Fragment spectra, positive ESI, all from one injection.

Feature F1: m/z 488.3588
strong (>30%): 133.0863 359.2072 [C18H31O7+ loss of C8H19N] 277.2169 165.0914 [C10H13O2+] 121.0650 [C8H9O+] 233.1906 [C16H25O+] 209.1177 [C12H17O3+]
medium (5-30%): 177.1126 471.3328 [C26H47O7+ loss of NH3] 376.1761 147.0808 [C10H11O+] 271.1547 [C14H23O5+] 321.2432 315.1807 [C16H27O6+ loss of C10H23NO] 375.1729
weak (<5%): 191.1071 [C12H15O2+] 259.2062 253.1446 221.1389 149.0964
Result: [M+NH4]+ of C26H46O7, probably CC(C)(C)CC(C)(C)c1ccc(OCCOCCOCCOCCOCCOCCO)cc1. Likely class: Benzene and substituted derivatives. Estimated probability 0.73. It comes off at 6.0 min.
Structure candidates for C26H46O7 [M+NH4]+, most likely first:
  CC(C)(C)CC(C)(C)c1ccc(OCCOCCOCCOCCOCCOCCO)cc1 (73%)
  something else (27%)

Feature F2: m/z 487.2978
strong (>30%): 375.1725 [C21H28O4P+ loss of C8H16]
medium (5-30%): 431.2354 [C25H36O4P+ loss of C4H8] 319.1097 [C17H20O4P+ loss of C12H24]
Result: [M+H]+ of C29H43O4P; best candidate, uncertain: CC(C)(C)c1cc2c(c(C(C)(C)C)c1)OP(=O)(O)Oc1c(cc(C(C)(C)C)cc1C(C)(C)C)C2. Likely class: Organic phosphoric acids and derivatives. Estimated probability 0.52. It comes off at 6.1 min.
Structure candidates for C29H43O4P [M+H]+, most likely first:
  CC(C)(C)c1cc2c(c(C(C)(C)C)c1)OP(=O)(O)Oc1c(cc(C(C)(C)C)cc1C(C)(C)C)C2 (52%)
  CC(C)(C)c1ccc2c(C(C)(C)C)c1Cc1c(C(C)(C)C)ccc(c1C(C)(C)C)OP(=O)(O)O2 (4%)
  COP1(=O)Oc2c(cc(C(C)(C)C)cc2C(C)(C)C)-c2cc(C(C)(C)C)cc(C(C)(C)C)c2O1 (4%)
  CC(C)(C)c1cc2c(c(C(C)(C)C)c1)Cc1c(cc(C(C)(C)C)cc1C(C)(C)C)OP(=O)(O)O2 (4%)
  something else (36%)

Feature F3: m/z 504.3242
strong (>30%): 375.1724 [C21H28O4P+ loss of C8H19N] 431.2353 [C25H36O4P+ loss of C4H11N]
medium (5-30%): 487.2979 [C29H44O4P+ loss of NH3] 319.1099 [C17H20O4P+ loss of C12H27N]
Result: Best ion formula, uncertain: C29H47NO4P+. Estimated probability 0.59. It comes off at 6.1 min.
Structure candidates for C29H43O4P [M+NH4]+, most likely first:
  CC(C)(C)c1cc2c(c(C(C)(C)C)c1)OP(=O)(O)Oc1c(cc(C(C)(C)C)cc1C(C)(C)C)C2 (47%)
  something else (53%)

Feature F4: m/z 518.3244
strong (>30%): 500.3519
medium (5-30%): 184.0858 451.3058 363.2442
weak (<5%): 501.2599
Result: The ion is C26H49NO7P+. This scan alone may not settle the call. Much of the strong signal is not assigned to this ion. It comes off at 6.1 min.

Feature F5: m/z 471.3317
strong (>30%): 133.0863 277.2169 [C18H29O2+ loss of C8H18O5] 121.0650 [C8H9O+] 165.0914 [C10H13O2+] 233.1906 [C16H25O+]
medium (5-30%): 209.1177 [C12H17O3+] 147.0808 [C10H11O+] 177.1125 359.2070 [C18H31O7+ loss of C8H16] 149.0963 [C10H13O+] 271.1542 [C14H23O5+]
weak (<5%): 315.1807 [C16H27O6+ loss of C10H20O] 163.1123 93.0698 191.1072
Result: [M+H]+ of C26H46O7; best candidate, uncertain: CC(C)(C)CC(C)(C)c1ccc(OCCOCCOCCOCCOCCOCCO)cc1. Likely class: Benzene and substituted derivatives. Estimated probability 0.67. It comes off at 6.1 min.
Structure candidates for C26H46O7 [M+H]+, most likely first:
  CC(C)(C)CC(C)(C)c1ccc(OCCOCCOCCOCCOCCOCCO)cc1 (67%)
  something else (33%)

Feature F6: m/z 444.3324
strong (>30%): 315.1806 [C16H27O6+ loss of C8H19N] 133.0862 165.0913 [C10H13O2+] 121.0649 [C8H9O+] 277.2166
medium (5-30%): 209.1176 [C12H17O3+] 233.1904 [C16H25O+] 427.3061 [C24H43O6+ loss of NH3] 177.1124 227.1285 [C12H19O4+] 147.0807 [C10H11O+] 271.1542 [C14H23O5+ loss of C10H23NO]
Result: [M+NH4]+ of C24H42O6, probably CC(C)(C)CC(C)(C)c1ccc(OCCOCCOCCOCCOCCO)cc1. Likely class: Benzene and substituted derivatives. Estimated probability 0.71. It comes off at 6.2 min.
Structure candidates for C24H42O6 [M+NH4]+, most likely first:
  CC(C)(C)CC(C)(C)c1ccc(OCCOCCOCCOCCOCCO)cc1 (71%)
  CCCCCC(C)(C)c1ccc(OCCOCCOCCOCCOCCO)cc1 (4%)
  something else (25%)

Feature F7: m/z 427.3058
strong (>30%): 121.0650 [C8H9O+] 165.0914 [C10H13O2+] 133.0863 277.2168 [C18H29O2+ loss of C6H14O4] 315.1808 [C16H27O6+ loss of C8H16] 233.1905 [C16H25O+ loss of C8H18O5] 209.1176 [C12H17O3+]
medium (5-30%): 147.0808 [C10H11O+] 177.1125 271.1543 [C14H23O5+ loss of C10H20O] 227.1282 [C12H19O4+]
weak (<5%): 149.0963 185.1177 93.0698
Result: [M+H]+ of C24H42O6; best candidate, uncertain: CC(C)(C)CC(C)(C)c1ccc(OCCOCCOCCOCCOCCO)cc1. Likely class: Benzene and substituted derivatives. Estimated probability 0.69. It comes off at 6.2 min.
Structure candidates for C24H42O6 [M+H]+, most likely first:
  CC(C)(C)CC(C)(C)c1ccc(OCCOCCOCCOCCOCCO)cc1 (69%)
  CCCCCC(C)(C)c1ccc(OCCOCCOCCOCCOCCO)cc1 (4%)
  something else (27%)

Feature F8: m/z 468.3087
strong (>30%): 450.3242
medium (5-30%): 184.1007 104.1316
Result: Best ion formula, uncertain: C22H47NO7P+. Much of the strong signal is not assigned to this ion. It comes off at 6.2 min.

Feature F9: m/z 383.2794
strong (>30%): 121.0649 [C8H9O+] 165.0913 [C10H13O2+] 271.1544 [C14H23O5+ loss of C8H16] 133.0862
medium (5-30%): 209.1176 [C12H17O3+ loss of C10H22O2] 233.1904 [C16H25O+ loss of C6H14O4] 277.2167 [C18H29O2+ loss of C4H10O3] 147.0806 [C10H11O+] 183.1016 [C10H15O3+] 177.1124 227.1283 [C12H19O4+ loss of C10H20O]
weak (<5%): 93.0698
Result: [M+H]+ of C22H38O5, probably Triton X-45(n=4), CC(C)(C)CC(C)(C)c1ccc(OCCOCCOCCOCCO)cc1. Likely class: Benzene and substituted derivatives. Estimated probability 0.75. It comes off at 6.3 min.
Structure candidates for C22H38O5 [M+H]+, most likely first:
  Triton X-45(n=4), CC(C)(C)CC(C)(C)c1ccc(OCCOCCOCCOCCO)cc1 (75%)
  something else (25%)

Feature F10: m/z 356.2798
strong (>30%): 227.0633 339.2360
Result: Best ion formula, uncertain: C20H38NO4+. Much of the strong signal is not assigned to this ion. It comes off at 6.4 min.

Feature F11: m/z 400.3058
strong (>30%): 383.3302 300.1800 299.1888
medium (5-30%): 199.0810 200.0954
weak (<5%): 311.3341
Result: Best ion formula, uncertain: C22H42NO5+. Much of the strong signal is not assigned to this ion. It comes off at 6.4 min.

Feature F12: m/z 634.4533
strong (>30%): 133.0863 [C6H13O3+] 291.2325 [C19H31O2+] 247.2062 [C17H27O+]
medium (5-30%): 165.0913 [C10H13O2+] 177.1125 [C8H17O4+] 121.0650 [C8H9O+] 147.0808 [C10H11O+] 209.1178 [C12H17O3+] 273.2218 [C19H29O+] 131.0706 [C6H11O3+] 149.0963 [C10H13O+] 191.1070 [C12H15O2+] 335.2590 [C21H35O3+]
weak (<5%): 163.1122 [C11H15O+] 193.1228 221.1395 175.0966 211.1333
Result: [M+NH4]+ of C33H60O10; best candidate, uncertain: Nonoxynol-9, CCCCCCCCCc1ccc(OCCOCCOCCOCCOCCOCCOCCOCCOCCO)cc1. Likely class: Phenol ethers. Estimated probability 0.52. It comes off at 6.5 min.
Structure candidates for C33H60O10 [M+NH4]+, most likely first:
  Nonoxynol-9, CCCCCCCCCc1ccc(OCCOCCOCCOCCOCCOCCOCCOCCOCCO)cc1 (52%)
  CCC(C)CCC(CC)c1ccc(OCCOCCOCCOCCOCCOCCOCCOCCOCCO)cc1 (7%)
  CCC(C)CC(C)(CC)c1ccc(OCCOCCOCCOCCOCCOCCOCCOCCOCCO)cc1 (6%)
  CCCCCCC(C)(C)c1ccc(OCCOCCOCCOCCOCCOCCOCCOCCOCCO)cc1 (5%)
  something else (30%)

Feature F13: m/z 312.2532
strong (>30%): 183.1018 [C10H15O3+ loss of C8H19N]
medium (5-30%): 121.0649 [C8H9O+ loss of C10H25NO2] 312.2548 [C18H34NO3+ precursor] 165.0917 [C10H13O2+ loss of C8H21NO]
weak (<5%): 294.2527 109.1004 [C8H13+] 123.1181
Result: [M+NH4]+ of C18H30O3, probably NP-40, CC(C)(C)CC(C)(C)c1ccc(OCCOCCO)cc1. Estimated probability 0.74. It comes off at 6.6 min.
Structure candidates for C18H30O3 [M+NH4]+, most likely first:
  NP-40, CC(C)(C)CC(C)(C)c1ccc(OCCOCCO)cc1 (74%)
  something else (26%)

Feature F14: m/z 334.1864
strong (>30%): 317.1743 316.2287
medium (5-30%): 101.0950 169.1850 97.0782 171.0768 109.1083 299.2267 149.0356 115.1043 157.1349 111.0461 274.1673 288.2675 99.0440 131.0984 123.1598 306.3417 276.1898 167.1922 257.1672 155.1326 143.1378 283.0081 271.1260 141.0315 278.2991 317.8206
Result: Small ions: 171.0768 C7H11N2O3+, 99.0440 C5H7O2+. It comes off at 6.6 min.

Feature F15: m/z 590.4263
strong (>30%): 531.2490 133.0862 291.2325 [C19H31O2+] 247.2062 [C17H27O+] 104.1070
medium (5-30%): 165.0913 [C10H13O2+] 121.0649 [C8H9O+] 177.1125 147.0807 [C10H11O+] 146.9821 209.1176 [C12H17O3+]
weak (<5%): 447.2587 [C22H39O9+ loss of C9H21N] 131.0706 [C6H11O3+] 273.2216 [C19H29O+] 335.2586 149.0963 [C10H13O+] 407.2555 191.1069
Result: The ion is C31H60NO9+. Likely class: Phenol ethers. Estimated probability 0.98. It comes off at 6.6 min.

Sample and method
Instrument: LTQ Velos ETD
Study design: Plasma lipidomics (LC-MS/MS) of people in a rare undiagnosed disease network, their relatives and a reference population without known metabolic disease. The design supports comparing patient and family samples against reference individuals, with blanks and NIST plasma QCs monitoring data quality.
Method: LC-MS/MS lipidomics positive mode
Run type: pooled QC
Data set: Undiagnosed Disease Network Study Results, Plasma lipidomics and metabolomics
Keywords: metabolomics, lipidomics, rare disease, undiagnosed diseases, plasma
